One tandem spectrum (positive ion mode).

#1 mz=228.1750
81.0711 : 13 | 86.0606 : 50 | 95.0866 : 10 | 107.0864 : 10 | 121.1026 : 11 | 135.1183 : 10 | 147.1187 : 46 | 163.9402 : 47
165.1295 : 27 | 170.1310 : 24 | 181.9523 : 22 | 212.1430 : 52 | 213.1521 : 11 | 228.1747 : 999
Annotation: Best ion formula, uncertain: C16H22N+. The call may need more than this one scan. Elutes at 3.6 min.

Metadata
Organism or sample type: Zea mays
Mass spectrometer: Q-Exactive
Method: Q-Exactive LC-MS/MS
Dataset: 3D-Maize I
Keywords: Maize, Metabolomics, LC-MS/MS
